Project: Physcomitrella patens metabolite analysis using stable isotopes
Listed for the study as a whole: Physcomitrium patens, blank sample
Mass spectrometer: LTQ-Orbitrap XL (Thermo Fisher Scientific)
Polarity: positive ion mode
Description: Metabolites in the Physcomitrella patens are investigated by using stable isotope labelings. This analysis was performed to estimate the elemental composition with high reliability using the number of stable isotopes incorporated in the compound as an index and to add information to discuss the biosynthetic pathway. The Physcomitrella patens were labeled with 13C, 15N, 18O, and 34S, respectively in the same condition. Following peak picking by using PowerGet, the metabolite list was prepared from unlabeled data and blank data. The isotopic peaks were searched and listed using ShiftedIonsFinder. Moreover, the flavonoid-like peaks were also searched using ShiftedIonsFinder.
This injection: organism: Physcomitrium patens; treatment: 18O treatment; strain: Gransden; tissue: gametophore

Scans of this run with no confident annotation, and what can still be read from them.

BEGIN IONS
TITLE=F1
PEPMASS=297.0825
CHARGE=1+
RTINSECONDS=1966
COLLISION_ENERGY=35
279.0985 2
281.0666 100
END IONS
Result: Reads as siloxane background ion. This scan alone may not settle the call. Confidence 0.93.

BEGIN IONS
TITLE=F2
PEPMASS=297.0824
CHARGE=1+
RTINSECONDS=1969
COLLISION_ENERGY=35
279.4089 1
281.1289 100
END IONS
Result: Reads as siloxane background ion. This scan alone may not settle the call. Confidence 0.93.

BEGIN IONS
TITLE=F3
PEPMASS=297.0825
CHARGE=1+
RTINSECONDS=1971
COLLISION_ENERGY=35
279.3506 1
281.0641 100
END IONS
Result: Reads as siloxane background ion. This scan alone may not settle the call. Confidence 0.93.

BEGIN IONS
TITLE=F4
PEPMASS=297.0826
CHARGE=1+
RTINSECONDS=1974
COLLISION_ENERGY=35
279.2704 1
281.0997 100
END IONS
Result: Reads as siloxane background ion. This scan alone may not settle the call. Confidence 0.93.

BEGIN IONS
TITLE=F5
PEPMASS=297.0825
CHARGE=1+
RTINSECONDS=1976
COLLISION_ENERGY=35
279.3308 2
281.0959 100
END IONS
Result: Reads as siloxane background ion. This scan alone may not settle the call. Confidence 0.93.

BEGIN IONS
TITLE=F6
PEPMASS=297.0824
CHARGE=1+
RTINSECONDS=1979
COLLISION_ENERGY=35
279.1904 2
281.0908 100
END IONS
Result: Reads as siloxane background ion. This scan alone may not settle the call. Confidence 0.93.

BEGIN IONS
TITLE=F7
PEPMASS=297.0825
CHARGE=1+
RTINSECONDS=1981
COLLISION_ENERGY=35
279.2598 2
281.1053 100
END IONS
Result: Reads as siloxane background ion. This scan alone may not settle the call. Confidence 0.93.

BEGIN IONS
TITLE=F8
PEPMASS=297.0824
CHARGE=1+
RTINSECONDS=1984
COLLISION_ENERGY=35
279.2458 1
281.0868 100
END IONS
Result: Reads as siloxane background ion. This scan alone may not settle the call. Confidence 0.93.

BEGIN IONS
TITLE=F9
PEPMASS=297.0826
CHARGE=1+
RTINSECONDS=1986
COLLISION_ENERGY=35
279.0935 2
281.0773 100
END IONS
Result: Reads as siloxane background ion. This scan alone may not settle the call. Confidence 0.93.

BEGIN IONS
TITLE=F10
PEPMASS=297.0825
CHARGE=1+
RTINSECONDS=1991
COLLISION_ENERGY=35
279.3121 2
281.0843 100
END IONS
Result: Reads as siloxane background ion. This scan alone may not settle the call. Confidence 0.93.

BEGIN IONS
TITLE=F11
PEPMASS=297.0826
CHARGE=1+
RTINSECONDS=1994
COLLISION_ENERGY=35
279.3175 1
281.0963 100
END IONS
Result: Reads as siloxane background ion. This scan alone may not settle the call. Confidence 0.93.

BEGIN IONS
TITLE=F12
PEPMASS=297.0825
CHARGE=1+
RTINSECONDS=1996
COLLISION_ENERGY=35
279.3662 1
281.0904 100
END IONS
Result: Reads as siloxane background ion. This scan alone may not settle the call. Confidence 0.93.

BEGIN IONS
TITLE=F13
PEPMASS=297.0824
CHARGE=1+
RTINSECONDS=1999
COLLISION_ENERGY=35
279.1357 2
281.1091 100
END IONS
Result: Reads as siloxane background ion. This scan alone may not settle the call. Confidence 0.93.

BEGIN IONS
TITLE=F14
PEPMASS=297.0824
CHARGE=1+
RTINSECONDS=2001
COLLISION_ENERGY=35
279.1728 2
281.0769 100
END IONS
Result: Reads as siloxane background ion. This scan alone may not settle the call. Confidence 0.93.

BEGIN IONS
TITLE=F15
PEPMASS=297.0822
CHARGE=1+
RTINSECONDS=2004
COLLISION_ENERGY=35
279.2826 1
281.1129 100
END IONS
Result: Reads as siloxane background ion. This scan alone may not settle the call. Confidence 0.93.

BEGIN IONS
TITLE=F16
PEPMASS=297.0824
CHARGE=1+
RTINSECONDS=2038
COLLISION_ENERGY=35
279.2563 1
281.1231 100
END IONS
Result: Reads as siloxane background ion. This scan alone may not settle the call. Confidence 0.93.

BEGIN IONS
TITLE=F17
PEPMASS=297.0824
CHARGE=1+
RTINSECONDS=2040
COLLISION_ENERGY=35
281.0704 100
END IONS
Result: Reads as siloxane background ion. This scan alone may not settle the call. Confidence 0.93.

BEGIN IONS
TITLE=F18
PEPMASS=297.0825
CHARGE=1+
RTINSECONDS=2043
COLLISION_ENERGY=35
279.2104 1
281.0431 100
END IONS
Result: Reads as siloxane background ion. This scan alone may not settle the call. Confidence 0.93.

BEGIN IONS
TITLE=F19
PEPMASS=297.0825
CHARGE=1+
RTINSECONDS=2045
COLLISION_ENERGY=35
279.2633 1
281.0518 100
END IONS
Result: Reads as siloxane background ion. This scan alone may not settle the call. Confidence 0.93.

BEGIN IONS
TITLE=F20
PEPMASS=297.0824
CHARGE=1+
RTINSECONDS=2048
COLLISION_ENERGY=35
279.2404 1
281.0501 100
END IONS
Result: Reads as siloxane background ion. Confidence 0.95.

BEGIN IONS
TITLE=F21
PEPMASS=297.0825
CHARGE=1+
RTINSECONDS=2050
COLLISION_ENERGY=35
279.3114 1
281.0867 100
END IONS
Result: Reads as siloxane background ion. This scan alone may not settle the call. Confidence 0.93.

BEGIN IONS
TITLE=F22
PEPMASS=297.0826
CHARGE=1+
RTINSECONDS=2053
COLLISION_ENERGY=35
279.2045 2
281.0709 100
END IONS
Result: Reads as siloxane background ion. This scan alone may not settle the call. Confidence 0.93.
